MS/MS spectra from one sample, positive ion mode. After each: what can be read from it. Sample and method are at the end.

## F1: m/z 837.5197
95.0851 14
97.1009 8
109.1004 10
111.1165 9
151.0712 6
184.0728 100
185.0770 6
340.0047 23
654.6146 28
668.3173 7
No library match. Formula: undetermined. By mass alone: 111.1165 C8H15+, 109.1004 C8H13+, 97.1009 C7H13+, 95.0851 C7H11+. RT 3916 s.

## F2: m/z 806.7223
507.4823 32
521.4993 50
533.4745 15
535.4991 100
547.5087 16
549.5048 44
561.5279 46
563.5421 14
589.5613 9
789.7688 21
Ion formula probably C50H96NO6+. This scan alone may not settle the call. RT 3918 s.

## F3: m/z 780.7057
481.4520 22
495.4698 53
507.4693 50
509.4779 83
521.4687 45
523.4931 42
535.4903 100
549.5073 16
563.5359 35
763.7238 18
Ion formula C48H94NO6+; adduct and structure open. This scan alone may not settle the call. RT 3921 s.

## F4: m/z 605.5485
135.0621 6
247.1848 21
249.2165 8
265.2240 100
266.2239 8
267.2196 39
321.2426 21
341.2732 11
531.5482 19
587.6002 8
Ion formula probably C39H73O4+. This scan alone may not settle the call. RT 3933 s.

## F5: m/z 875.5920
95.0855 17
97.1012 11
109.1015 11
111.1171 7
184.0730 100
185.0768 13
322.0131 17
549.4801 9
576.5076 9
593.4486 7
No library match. Formula: undetermined. By mass alone: 111.1171 C8H15+, 109.1015 C8H13+, 97.1012 C7H13+, 95.0855 C7H11+. RT 3936 s.

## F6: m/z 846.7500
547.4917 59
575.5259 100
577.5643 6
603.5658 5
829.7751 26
Ion C53H100NO6+, likely [M+NH4]+ of C53H96O6; structure open. Likely class: Glycerolipids. This scan alone may not settle the call. RT 3944 s.
Annotated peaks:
- 575.5259: C34H71O6+
- 547.4917: C32H67O6+

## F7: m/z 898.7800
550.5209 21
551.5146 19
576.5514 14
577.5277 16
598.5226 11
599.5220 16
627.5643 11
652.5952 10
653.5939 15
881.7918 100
Ion formula probably C57H104NO6+. This scan alone may not settle the call. RT 3945 s.

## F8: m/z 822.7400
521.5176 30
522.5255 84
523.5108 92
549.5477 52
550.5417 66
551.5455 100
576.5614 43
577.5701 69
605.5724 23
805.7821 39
Ion formula probably C51H98NO6+. The selected precursor is its M+2 isotope peak. RT 3950 s.

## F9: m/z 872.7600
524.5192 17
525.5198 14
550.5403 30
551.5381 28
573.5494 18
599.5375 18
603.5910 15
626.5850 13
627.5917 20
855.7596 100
Ion formula probably C55H100NO6+. The selected precursor is its M+2 isotope peak. RT 3951 s.

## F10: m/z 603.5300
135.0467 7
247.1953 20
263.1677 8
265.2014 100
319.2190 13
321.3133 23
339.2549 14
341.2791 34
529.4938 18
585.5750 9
Ion formula C39H71O4+; adduct and structure open. This scan alone may not settle the call. Some main peaks are unassigned, so the spectrum may be mixed. RT 3952 s.

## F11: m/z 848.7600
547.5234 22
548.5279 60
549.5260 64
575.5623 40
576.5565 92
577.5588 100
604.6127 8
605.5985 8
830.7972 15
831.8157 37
Ion formula probably C53H100NO6+. The selected precursor is its M+2 isotope peak. RT 3958 s.

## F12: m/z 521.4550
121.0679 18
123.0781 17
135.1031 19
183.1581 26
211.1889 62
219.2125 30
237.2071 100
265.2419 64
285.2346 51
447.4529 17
Ion formula C33H61O4+; adduct and structure open. This scan alone may not settle the call. Some main peaks are unassigned, so the spectrum may be mixed. RT 3961 s.

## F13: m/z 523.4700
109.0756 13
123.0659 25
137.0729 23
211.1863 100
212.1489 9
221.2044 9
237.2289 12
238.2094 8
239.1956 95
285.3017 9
Ion formula C33H63O4+; adduct and structure open. This scan alone may not settle the call. RT 3975 s.

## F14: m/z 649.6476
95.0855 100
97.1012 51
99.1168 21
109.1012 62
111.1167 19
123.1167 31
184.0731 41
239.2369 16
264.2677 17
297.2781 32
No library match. Tentative formulas, best first: C43H85O3+ (85% of fragment height). Top candidate: [M+H]+ of C43H84O3. Assuming C43H85O3+: assigned ions: 297.2781 C19H37O2+, 239.2369 C16H31O+, 123.1167 C9H15+, 111.1167 C8H15+, 109.1012 C8H13+, 99.1168 C7H15+, 97.1012 C7H13+, 95.0855 C7H11+. RT 3981 s.

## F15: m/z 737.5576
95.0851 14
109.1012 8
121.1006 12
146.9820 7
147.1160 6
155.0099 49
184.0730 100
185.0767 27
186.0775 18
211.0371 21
Likely the lipid SM 37:5;O2 (C42H77N2O6P, [M+H]+). RT 3994 s.
Annotated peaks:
- 211.0371: C6H12O6P+
- 184.0730: C5H15NO4P+
- 155.0099: C3H8O5P+
- 147.1160: C11H15+
- 121.1006: C9H13+
- 109.1012: C8H13+
- 95.0851: C7H11+

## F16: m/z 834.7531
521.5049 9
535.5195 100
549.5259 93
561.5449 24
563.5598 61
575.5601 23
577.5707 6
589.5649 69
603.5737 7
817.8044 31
Ion formula C52H100NO6+; adduct and structure open. This scan alone may not settle the call. RT 3997 s.

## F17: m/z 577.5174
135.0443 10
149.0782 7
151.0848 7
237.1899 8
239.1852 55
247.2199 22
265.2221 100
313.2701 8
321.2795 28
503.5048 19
Ion formula C37H69O4+; adduct and structure open. This scan alone may not settle the call. Some main peaks are unassigned, so the spectrum may be mixed. RT 4002 s.

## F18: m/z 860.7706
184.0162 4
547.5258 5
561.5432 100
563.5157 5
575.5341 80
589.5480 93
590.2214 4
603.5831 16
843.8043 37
Ion formula C54H102NO6+; adduct and structure open. This scan alone may not settle the call. RT 4003 s.

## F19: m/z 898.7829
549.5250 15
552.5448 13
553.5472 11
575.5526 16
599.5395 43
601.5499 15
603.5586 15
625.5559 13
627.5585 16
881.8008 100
Ion formula probably C57H104NO6+. RT 4005 s.
Annotated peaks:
- 627.5585: C41H73NO3+•
- 625.5559: C42H73O3+
- 603.5586: C39H73NO3+•
- 599.5395: C40H71O3+
- 575.5526: C42H71+
- 549.5250: C36H69O3+

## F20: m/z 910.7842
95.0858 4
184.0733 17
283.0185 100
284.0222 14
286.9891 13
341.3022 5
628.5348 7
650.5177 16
Ion formula probably C58H104NO6+. Some main peaks are unassigned, so the spectrum may be mixed. RT 4007 s.

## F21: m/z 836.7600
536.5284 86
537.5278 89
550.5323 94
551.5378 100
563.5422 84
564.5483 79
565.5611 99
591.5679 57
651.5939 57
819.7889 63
Ion formula probably C52H100NO6+. The selected precursor is its M+2 isotope peak. RT 4009 s.

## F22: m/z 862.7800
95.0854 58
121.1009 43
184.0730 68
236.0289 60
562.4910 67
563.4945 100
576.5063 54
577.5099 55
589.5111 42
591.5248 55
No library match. Formula: undetermined. By mass alone: 121.1009 C9H13+, 95.0854 C7H11+. RT 4019 s.

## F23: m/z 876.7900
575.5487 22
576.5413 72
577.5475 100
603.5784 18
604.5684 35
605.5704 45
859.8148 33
Ion formula C55H104NO6+; adduct and structure open. The selected precursor is its M+2 isotope peak. RT 4033 s.

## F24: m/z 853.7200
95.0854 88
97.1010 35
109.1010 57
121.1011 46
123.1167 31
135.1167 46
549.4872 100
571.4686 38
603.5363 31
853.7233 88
Ion C53H98NaO6+, likely [M+Na]+ of C53H98O6; structure open. Likely class: Glycerolipids. This scan alone may not settle the call. RT 4046 s.
Annotated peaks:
- 853.7233: precursor
- 603.5363: C39H71O4+
- 135.1167: C10H15+
- 123.1167: C9H15+
- 121.1011: C9H13+
- 109.1010: C8H13+
- 97.1010: C7H13+
- 95.0854: C7H11+

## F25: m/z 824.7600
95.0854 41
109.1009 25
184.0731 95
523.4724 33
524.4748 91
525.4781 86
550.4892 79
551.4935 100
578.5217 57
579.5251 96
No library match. Formula: undetermined. By mass alone: 109.1009 C8H13+, 95.0854 C7H11+. RT 4047 s.

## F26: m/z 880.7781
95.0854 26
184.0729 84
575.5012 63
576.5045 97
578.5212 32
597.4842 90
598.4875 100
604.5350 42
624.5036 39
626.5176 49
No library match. Formula: undetermined. By mass alone: 95.0854 C7H11+. RT 4059 s.

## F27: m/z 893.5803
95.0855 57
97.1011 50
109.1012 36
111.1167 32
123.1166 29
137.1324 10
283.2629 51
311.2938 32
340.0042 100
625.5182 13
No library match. Formula: undetermined. By mass alone: 137.1324 C10H17+, 123.1166 C9H15+, 111.1167 C8H15+, 109.1012 C8H13+, 97.1011 C7H13+, 95.0855 C7H11+. RT 4070 s.

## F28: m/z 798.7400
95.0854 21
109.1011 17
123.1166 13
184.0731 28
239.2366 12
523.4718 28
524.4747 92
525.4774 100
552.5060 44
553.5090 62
Ion formula probably C49H98NO6+. The selected precursor is its M+2 isotope peak. RT 4073 s.

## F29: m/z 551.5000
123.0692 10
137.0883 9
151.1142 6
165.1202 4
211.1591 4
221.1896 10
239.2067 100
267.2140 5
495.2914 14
Ion formula C35H67O4+; adduct and structure open. This scan alone may not settle the call. RT 4075 s.

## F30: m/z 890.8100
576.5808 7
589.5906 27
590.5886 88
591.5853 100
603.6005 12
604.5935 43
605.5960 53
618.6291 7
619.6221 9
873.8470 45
Ion formula probably C56H108NO6+. This scan alone may not settle the call. RT 4087 s.

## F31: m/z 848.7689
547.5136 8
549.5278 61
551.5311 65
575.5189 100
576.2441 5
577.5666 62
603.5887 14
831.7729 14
Ion formula probably C53H102NO6+. This scan alone may not settle the call. RT 4088 s.

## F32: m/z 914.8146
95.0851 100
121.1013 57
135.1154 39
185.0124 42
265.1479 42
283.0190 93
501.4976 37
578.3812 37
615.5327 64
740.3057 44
Ion formula C58H108NO6+; adduct and structure open. RT 4106 s.

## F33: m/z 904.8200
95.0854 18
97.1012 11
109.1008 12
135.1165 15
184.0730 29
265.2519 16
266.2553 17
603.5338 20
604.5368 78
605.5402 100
Ion formula probably C57H108NO6+. The selected precursor is its M+2 isotope peak. RT 4112 s.

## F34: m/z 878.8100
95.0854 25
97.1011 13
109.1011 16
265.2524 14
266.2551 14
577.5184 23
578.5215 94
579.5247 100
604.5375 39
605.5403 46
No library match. Formula: undetermined. By mass alone: 109.1011 C8H13+, 97.1011 C7H13+, 95.0854 C7H11+. RT 4117 s.

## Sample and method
Species: Homo sapiens
MS platform: LTQ Orbitrap Velos
Preparation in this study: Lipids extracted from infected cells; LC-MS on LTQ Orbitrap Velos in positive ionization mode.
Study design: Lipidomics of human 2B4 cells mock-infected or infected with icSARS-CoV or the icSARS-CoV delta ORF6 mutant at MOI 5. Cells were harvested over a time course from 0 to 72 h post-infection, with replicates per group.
Sample: method: lipidomics, positive ionization, LTQ Orbitrap Velos; dose: MOI 5; strain: 2B4; time: 48 h post-infection; treatment: icSARS-CoV delta ORF6 mutant infection; material: cells
Project: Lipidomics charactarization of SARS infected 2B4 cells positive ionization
